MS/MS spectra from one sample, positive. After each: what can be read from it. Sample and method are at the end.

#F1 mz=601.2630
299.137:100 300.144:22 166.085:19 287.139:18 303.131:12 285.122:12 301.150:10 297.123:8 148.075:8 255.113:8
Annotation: Likely formula C33H36N4O7 ([M+H]+, ion C33H37N4O7+). RT = 241 s.
Peaks: 303.131: C13H21NO7+•; 301.150: C12H21N4O5+; 300.144: C14H22NO6+; 299.137: C17H19N2O3+; 297.123: C17H17N2O3+; 287.139: C16H19N2O3+; 285.122: C16H17N2O3+; 255.113: C15H15N2O2+; 166.085: C9H12NO2+; 148.075: C9H10NO+

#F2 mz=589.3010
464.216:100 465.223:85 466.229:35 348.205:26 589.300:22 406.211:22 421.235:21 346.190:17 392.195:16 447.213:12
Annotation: Likely formula C33H40N4O6 ([M+H]+, ion C33H41N4O6+). Class: Tetrapyrroles and derivatives. RT = 201 s.
Chance of each structure for C33H40N4O6 [M+H]+: 0.13 CC=C1C(=CC2=NC(=Cc3[nH]c(CC4NC(=O)C(CC)=C4C)c(C)c3CCC(=O)O)C(CCC(=O)O)=C2C)NC(=O)C1C (in silico); 0.87 something else
Peaks: 589.300: C33H41N4O6+ precursor; 465.223: C28H33O6+; 464.216: C26H30N3O5+; 447.213: C28H31O5+; 406.211: C24H28N3O3+; 392.195: C23H26N3O3+; 348.205: C22H26N3O+; 346.190: C22H24N3O+

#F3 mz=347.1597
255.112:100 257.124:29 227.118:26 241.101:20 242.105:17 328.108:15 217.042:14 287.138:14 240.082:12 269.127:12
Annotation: Tentative composition C18H23N2O5+. RT = 187 s.
Peaks: 287.138: C16H19N2O3+ (loss of C2H4O2); 269.127: C16H17N2O2+ (loss of C2H6O3); 257.124: C12H19NO5+•; 255.112: C15H15N2O2+ (loss of C3H8O3); 242.105: C14H14N2O2+•; 227.118: C14H15N2O+

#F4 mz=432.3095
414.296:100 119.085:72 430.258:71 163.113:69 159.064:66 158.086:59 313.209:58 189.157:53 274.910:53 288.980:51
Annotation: Tentative composition C26H42NO4+. RT = 259 s

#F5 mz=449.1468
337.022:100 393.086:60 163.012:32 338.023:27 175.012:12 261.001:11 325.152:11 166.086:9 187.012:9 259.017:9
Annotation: No confident match or formula. RT = 246 s

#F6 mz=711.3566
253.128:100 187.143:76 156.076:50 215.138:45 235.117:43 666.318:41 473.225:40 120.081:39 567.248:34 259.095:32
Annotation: Fragments with one fitting formula: 156.076 C6H10N3O2+, 120.081 C8H10N+. RT = 226 s

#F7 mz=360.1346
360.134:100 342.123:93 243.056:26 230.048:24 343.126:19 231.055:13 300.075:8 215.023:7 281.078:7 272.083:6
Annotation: Tentatively O=CN1CCN(c2cc3c(cc2F)c(=O)c(C(=O)O)cn3C2CC2)CC1 or a related isomer (C18H18FN3O4, [M+H]+). Class: Quinolines and derivatives. RT = 187 s.
Chance of each structure for C18H18FN3O4 [M+H]+: 0.27 O=CN1CCN(c2cc3c(cc2F)c(=O)c(C(=O)O)cn3C2CC2)CC1; 0.24 CN1CCN(c2cc3c(cc2F)c(=O)c(C(=O)O)cn3C2CC2)CC1=O; 0.09 O=C1CCN(c2cc3c(cc2F)c(=O)c(C(=O)O)cn3C2CC2)CCN1; 0.40 something else
Peaks: 360.134: C18H19FN3O4+ precursor; 342.123: C18H17FN3O3+ (loss of H2O); 300.075: C15H11FN3O3+ (loss of C3H8O); 243.056: C13H8FN2O2+

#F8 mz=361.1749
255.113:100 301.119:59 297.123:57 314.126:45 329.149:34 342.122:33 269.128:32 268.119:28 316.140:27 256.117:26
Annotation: Likely formula C19H24N2O5 ([M+H]+, ion C19H25N2O5+). RT = 207 s.
Peaks: 329.149: C18H21N2O4+ (loss of CH4O); 316.140: C17H20N2O4+•; 314.126: C17H18N2O4+•; 301.119: C16H17N2O4+ (loss of C3H8O); 297.123: C17H17N2O3+ (loss of C2H8O2); 269.128: C16H17N2O2+ (loss of C3H8O3); 268.119: C16H16N2O2+•; 255.113: C15H15N2O2+

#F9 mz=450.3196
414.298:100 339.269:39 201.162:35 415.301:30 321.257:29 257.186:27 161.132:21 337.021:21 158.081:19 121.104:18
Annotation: Tentatively glycodeoxycholic acid, CC(CCC(=O)NCC(=O)O)C1CCC2C3CCC4CC(O)CCC4(C)C3CC(O)C12C (C26H43NO5, [M+H]+). Class: Steroids and steroid derivatives. RT = 259 s.
Chance of each structure for C26H43NO5 [M+H]+: 0.58 glycodeoxycholic acid, CC(CCC(=O)NCC(=O)O)C1CCC2C3CCC4CC(O)CCC4(C)C3CC(O)C12C; 0.42 something else
Peaks: 414.298: C26H40NO3+ (loss of 2 H2O); 339.269: C24H35O+; 321.257: C24H33+; 201.162: C15H21+; 161.132: C12H17+; 158.081: C7H12NO3+

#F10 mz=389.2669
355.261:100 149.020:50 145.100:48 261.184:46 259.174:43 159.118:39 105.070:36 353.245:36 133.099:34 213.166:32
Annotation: Composition C24H37O4+; not identified further. RT = 211 s

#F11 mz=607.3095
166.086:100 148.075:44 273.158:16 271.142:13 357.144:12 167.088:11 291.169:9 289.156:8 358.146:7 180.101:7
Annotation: Likely formula C33H42N4O7 ([M+H]+, ion C33H43N4O7+). Class: Tetrapyrroles and derivatives. RT = 216 s.
Peaks: 357.144: C19H21N2O5+; 291.169: C16H23N2O3+; 273.158: C16H21N2O2+; 271.142: C16H19N2O2+; 180.101: C10H14NO2+; 166.086: C9H12NO2+; 148.075: C9H10NO+

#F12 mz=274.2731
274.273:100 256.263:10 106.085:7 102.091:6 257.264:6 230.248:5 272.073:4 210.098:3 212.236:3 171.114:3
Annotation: Composition C16H36NO2+; not identified further. RT = 250 s

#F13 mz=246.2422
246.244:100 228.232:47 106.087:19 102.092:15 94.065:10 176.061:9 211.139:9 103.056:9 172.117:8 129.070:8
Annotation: Composition C14H32NO2+; not identified further. RT = 201 s

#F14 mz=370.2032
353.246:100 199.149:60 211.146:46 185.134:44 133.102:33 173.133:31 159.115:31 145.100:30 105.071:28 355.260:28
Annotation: Fragments with one fitting formula: 145.100 C11H13+. RT = 245 s

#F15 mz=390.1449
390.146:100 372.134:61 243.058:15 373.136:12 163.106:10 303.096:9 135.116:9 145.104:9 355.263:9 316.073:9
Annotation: Neutral losses: H2O to 372.134. Fragments with one fitting formula: 135.116 C10H15+. RT = 270 s

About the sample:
Source: Homo sapiens
MS platform: maXis
Preparation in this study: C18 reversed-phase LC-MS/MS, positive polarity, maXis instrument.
Method: C18 LC-MS/MS, positive mode, maXis
Clinical group: inflammatory bowel disease
Material: stool
Dataset: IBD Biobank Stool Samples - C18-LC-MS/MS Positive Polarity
